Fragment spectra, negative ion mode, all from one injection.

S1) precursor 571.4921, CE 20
(95.0493 0.03)
(111.0445 0.10) C6H7O2-
(151.0358 0.02)
(163.0368 0.03)
(167.0366 0.02)
(210.1074 0.02)
(255.2319 1.00) C16H31O2-
(256.2357 0.08)
(293.1980 0.04) C14H29O6-
(305.8084 0.02)
(311.2970 0.02)
(364.9408 0.03)
(471.8597 0.03)
(508.7025 0.03)
(544.5427 0.03)
(553.3607 0.09)
(553.4257 0.02)
Which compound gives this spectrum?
Best ion formula, uncertain: C34H67O6-. RT 3.1 min.

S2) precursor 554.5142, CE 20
(95.0487 0.14) C6H7O-
(112.9859 0.06)
(119.8466 0.04)
(124.9671 0.11)
(137.0232 0.09)
(143.9883 0.07)
(153.0529 0.09)
(169.9034 0.05)
(172.1073 0.09)
(197.0799 0.04)
(201.0641 0.05)
(231.8233 0.03)
(254.0222 0.05)
(255.2322 1.00) C16H31O2-
(256.2255 0.08) C15H30NO2-
(271.2289 0.03)
(283.2573 0.03)
(288.1094 0.03)
(304.1160 0.12)
(307.9694 0.06)
(308.9581 0.06)
(365.7111 0.04)
(401.2576 0.04)
(420.3148 0.03)
(448.9783 0.04)
(458.1179 0.04)
(480.3145 0.11)
(492.3688 0.14)
Which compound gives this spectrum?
Best ion formula, uncertain: C34H68NO4-. RT 3.2 min.

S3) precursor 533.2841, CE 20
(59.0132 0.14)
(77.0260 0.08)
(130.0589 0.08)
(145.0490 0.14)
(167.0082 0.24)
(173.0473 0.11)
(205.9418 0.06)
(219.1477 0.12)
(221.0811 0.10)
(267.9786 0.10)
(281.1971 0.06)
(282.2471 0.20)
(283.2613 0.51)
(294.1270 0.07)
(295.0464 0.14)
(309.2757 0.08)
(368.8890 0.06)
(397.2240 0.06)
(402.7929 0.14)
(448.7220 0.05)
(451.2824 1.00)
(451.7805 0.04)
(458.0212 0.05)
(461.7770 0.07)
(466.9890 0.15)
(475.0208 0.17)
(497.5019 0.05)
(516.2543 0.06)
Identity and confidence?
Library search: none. Formula: undetermined. RT 3.2 min.

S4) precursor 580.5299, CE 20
(62.9853 0.05)
(80.9171 0.02)
(82.0522 0.04)
(101.0241 0.04) C4H5O3-
(109.0657 0.04)
(122.9671 0.06)
(145.0450 0.06)
(146.0468 0.04)
(181.0463 0.09)
(255.2303 0.04) C16H31O2-
(281.1576 0.04)
(281.2471 1.00) C18H33O2-
(281.9839 0.04)
(282.2541 0.12)
(283.2639 0.12) C18H35O2-
(296.1985 0.04)
(357.6749 0.08)
(369.9030 0.05)
(384.7723 0.04)
(425.2450 0.03)
(436.0981 0.04)
(442.9461 0.03)
(482.3147 0.04)
(499.1776 0.04)
(507.2534 0.06)
(520.3776 0.04)
(542.8005 0.03)
(545.3700 0.10)
What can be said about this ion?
Best ion formula, uncertain: C36H70NO4-. RT 3.2 min.

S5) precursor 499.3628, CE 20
(59.0131 0.25) C2H3O2-
(85.0053 0.08)
(101.0235 0.10) C4H5O3-
(112.0388 0.26)
(118.8679 0.11)
(125.0966 0.55) C8H13O-
(135.8217 0.09)
(169.0849 0.19) C9H13O3-
(170.9592 0.15)
(187.0957 0.29) C9H15O4-
(191.0699 0.14) C11H11O3-
(194.9866 0.17)
(223.1319 0.10) C13H19O3-
(241.2214 0.09)
(243.1197 0.34)
(255.2327 1.00) C16H31O2-
(261.1340 0.46) C12H21O6-
(281.2469 0.55) C18H33O2-
(299.2564 0.09) C18H35O3-
(318.7400 0.08)
(363.2496 0.46)
(363.2829 0.10)
(365.2925 0.12) C19H41O6-
(368.6742 0.07)
(403.9695 0.07)
(417.1860 0.11)
(496.4813 0.12)
(499.3648 0.46) precursor
Identity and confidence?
Best ion formula, uncertain: C28H51O7-. RT 3.3 min.

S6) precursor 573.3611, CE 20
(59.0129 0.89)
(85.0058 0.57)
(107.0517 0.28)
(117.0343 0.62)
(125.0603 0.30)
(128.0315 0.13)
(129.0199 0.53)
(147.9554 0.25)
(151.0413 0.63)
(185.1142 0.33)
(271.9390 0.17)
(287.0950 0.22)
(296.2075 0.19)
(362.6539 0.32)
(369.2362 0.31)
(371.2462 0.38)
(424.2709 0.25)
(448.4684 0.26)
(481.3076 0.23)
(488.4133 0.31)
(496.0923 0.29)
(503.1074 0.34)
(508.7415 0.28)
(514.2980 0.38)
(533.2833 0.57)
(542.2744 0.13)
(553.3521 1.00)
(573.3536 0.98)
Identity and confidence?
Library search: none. Formula: undetermined. Precursor loses HF to 553.3521. RT 3.3 min.

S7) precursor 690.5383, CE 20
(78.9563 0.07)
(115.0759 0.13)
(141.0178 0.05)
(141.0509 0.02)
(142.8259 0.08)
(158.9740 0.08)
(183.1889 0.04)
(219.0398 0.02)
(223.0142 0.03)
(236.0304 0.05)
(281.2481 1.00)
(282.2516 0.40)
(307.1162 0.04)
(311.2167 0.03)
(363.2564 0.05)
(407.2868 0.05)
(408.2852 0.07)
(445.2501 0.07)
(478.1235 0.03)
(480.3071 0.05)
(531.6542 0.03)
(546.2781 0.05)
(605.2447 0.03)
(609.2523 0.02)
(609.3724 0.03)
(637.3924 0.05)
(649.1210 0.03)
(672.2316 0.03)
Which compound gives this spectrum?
Best ion formula, uncertain: C42H73O7-. The selected precursor is its M+1 isotope peak. RT 3.3 min.

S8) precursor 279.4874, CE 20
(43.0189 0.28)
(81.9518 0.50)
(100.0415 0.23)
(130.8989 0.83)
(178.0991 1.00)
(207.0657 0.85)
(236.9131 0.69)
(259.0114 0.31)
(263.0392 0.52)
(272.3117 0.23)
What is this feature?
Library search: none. Formula: undetermined. RT 3.3 min.

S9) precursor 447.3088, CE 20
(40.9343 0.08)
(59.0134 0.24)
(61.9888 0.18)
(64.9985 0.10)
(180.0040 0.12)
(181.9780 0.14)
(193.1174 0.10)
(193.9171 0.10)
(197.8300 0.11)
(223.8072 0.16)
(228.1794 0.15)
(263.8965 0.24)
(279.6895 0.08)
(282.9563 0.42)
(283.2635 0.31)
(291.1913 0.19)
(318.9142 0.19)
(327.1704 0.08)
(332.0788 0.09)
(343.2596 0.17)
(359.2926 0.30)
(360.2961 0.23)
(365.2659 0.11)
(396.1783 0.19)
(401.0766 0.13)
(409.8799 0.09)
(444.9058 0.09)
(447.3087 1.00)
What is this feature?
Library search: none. Formula: undetermined. RT 3.5 min.

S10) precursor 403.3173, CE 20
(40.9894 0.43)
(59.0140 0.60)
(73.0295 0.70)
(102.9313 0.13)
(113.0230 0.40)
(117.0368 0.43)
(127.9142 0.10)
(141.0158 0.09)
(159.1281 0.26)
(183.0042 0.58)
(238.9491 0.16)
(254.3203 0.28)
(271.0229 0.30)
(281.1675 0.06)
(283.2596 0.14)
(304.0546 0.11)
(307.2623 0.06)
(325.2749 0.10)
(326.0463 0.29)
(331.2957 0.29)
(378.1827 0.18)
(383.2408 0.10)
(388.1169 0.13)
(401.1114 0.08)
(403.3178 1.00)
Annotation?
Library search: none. Formula: undetermined. RT 3.5 min.

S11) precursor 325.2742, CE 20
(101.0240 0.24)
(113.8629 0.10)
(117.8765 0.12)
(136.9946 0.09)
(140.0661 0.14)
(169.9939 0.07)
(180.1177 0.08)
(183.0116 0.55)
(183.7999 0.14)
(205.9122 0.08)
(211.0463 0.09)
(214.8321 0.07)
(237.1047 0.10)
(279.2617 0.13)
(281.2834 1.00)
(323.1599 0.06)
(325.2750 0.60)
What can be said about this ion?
Best ion formula, uncertain: C20H37O3-. The spectrum may be mixed. RT 3.5 min.

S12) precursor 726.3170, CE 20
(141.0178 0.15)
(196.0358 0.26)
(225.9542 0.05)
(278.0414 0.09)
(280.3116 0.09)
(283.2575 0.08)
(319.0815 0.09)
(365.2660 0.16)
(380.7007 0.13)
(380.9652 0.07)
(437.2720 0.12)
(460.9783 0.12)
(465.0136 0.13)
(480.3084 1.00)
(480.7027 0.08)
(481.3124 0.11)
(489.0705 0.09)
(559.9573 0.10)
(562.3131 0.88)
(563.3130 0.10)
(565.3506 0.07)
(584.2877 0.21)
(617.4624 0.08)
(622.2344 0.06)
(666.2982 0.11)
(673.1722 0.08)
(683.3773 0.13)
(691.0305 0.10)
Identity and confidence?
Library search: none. Tentative formulas, best first: C38H48NO13- 0.11. Precursor loses C2H4O2 to 666.2982. RT 3.5 min.

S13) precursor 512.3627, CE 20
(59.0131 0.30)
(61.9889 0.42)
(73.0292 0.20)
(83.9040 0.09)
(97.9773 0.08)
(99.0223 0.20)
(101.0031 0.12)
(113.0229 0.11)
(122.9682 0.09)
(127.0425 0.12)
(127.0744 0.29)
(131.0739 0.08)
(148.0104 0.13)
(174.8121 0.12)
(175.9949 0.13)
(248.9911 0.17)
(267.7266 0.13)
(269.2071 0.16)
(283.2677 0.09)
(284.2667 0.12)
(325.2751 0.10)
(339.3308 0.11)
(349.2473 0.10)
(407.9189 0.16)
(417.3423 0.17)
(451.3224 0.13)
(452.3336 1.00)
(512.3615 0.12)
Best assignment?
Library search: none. Formula: undetermined. RT 3.6 min.

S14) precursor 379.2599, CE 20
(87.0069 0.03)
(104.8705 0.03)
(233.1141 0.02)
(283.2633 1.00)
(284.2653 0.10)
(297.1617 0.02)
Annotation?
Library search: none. Tentative formulas, best first: C21H35N2O4- 0.20. RT 4.0 min.

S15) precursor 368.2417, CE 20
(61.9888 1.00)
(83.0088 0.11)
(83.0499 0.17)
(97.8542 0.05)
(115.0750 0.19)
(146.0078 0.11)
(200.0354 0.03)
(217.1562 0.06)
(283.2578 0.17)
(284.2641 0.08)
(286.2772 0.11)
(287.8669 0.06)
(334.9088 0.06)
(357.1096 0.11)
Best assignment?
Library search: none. Tentative formulas, best first: C20H34NO5- 0.28. RT 4.0 min.

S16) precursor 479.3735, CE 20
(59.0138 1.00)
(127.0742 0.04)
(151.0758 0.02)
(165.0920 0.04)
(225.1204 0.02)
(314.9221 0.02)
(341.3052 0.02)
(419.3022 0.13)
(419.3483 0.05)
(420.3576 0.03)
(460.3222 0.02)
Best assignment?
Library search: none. Tentative formulas, best first: C24H51N2O7- 0.11. The spectrum may be mixed. RT 4.0 min.

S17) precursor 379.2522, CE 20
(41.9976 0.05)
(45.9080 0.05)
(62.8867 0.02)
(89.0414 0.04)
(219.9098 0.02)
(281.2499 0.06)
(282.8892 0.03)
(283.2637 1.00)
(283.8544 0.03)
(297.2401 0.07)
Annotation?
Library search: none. Tentative formulas, best first: C22H35O5- 0.09. RT 4.0 min.

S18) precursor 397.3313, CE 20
(59.0136 0.31) C2H3O2-
(81.0357 0.19) C5H5O-
(83.0503 1.00) C5H7O-
(97.0645 0.07) C6H9O-
(112.9971 0.07)
(116.8951 0.11)
(121.1436 0.07)
(125.0958 0.10) C8H13O-
(136.8402 0.07)
(146.0553 0.09)
(159.1022 0.12) C8H15O3-
(173.1163 0.11) C9H17O3-
(198.1995 0.04)
(227.1994 0.10) C14H27O2-
(246.8671 0.06)
(255.2315 0.10) C16H31O2-
(283.2576 0.11)
(290.8987 0.11)
(291.2445 0.12)
(294.9738 0.13)
(299.2564 0.10) C18H35O3-
(303.7215 0.04)
(316.1284 0.09)
(320.2388 0.15)
(338.2439 0.89)
(338.8573 0.08)
(349.7210 0.11)
(369.4490 0.07)
Identity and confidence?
Best ion formula, uncertain: C24H45O4-. RT 4.0 min.

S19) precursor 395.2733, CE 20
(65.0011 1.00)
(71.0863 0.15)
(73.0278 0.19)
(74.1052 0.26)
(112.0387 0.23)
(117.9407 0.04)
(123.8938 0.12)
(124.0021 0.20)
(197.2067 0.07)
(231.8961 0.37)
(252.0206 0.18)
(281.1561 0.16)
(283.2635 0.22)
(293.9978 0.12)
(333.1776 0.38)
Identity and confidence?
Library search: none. Formula: undetermined. RT 4.2 min.

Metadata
Source given for the study: Mesocricetus auratus
Mass spectrometer: Agilent 6545 QTOF
Sample: material: Brain; chromatography: Reversed phase; Agilent InfinityLab Poroshell 120 EC-C18 (100 x 3mm,2.7um)
Dataset: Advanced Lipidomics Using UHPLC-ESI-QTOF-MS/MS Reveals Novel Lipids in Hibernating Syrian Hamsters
